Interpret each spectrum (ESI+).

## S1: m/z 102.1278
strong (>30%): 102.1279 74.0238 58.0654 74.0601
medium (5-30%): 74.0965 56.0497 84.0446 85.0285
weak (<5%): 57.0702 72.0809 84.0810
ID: C6H16N+; most likely C6H15N as [M+H]+. No structure assigned. RT = 220 s

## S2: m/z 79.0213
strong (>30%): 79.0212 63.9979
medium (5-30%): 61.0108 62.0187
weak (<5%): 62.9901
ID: Best structure, with high confidence: Dimethyl sulfoxide, C[S+](C)[O-] (C2H6OS, [M+H]+). Estimated probability 0.90. RT = 219 s.
Annotated peaks: m/z 61.0108 C2H5S+ (H2O lost) | m/z 79.0212 C2H7OS+ (precursor)
Ranked candidates for C2H6OS [M+H]+: Dimethyl sulfoxide, C[S+](C)[O-] 90% | none of these 10%

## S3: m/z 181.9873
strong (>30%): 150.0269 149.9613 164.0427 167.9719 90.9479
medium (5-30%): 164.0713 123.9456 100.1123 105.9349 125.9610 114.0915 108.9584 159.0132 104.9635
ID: Reads as inorganic or metal-containing ion. Estimated probability 0.80. RT = 221 s

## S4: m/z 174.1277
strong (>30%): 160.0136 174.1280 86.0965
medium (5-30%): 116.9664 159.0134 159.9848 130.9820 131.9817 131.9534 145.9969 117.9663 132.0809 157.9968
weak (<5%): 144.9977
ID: Tentative composition C12H16N+. RT = 220 s

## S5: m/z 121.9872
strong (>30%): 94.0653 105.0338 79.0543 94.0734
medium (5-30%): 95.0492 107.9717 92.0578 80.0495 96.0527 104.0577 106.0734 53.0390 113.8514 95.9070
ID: No formula scored well. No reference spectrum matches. RT = 218 s

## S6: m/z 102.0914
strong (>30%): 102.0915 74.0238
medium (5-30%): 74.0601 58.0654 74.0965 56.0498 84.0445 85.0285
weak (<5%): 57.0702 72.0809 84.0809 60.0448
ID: Composition C5H12NO+; not identified further. Estimated probability 1.00. RT = 218 s.
Annotated peaks: m/z 56.0498 C3H6N+ (C2H6O lost) | m/z 57.0702 C4H9+ (CH3NO lost) | m/z 58.0654 C3H8N+ (C2H4O lost) | m/z 72.0809 C4H10N+ (CH2O lost) | m/z 74.0601 C3H8NO+ (C2H4 lost) | m/z 74.0965 C4H12N+ (CO lost) | m/z 102.0915 C5H12NO+ (precursor)

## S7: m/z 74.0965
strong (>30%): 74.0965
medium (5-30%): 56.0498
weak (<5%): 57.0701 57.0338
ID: Tentative composition C4H12N+. RT = 218 s

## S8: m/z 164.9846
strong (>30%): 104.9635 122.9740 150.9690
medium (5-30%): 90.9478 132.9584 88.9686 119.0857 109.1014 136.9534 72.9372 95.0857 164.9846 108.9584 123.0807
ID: Likely iron adduct ion: FeC3H9O4+. Estimated probability 0.97. RT = 219 s

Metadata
Mass spectrometer: Q Exactive HF
Study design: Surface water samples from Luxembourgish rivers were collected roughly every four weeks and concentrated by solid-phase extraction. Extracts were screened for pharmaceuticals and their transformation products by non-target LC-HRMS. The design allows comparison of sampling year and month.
Setting: river, Luxembourg monitoring
Method: LC-HRMS Q Exactive HF, positive mode
Material: river surface water
Extract: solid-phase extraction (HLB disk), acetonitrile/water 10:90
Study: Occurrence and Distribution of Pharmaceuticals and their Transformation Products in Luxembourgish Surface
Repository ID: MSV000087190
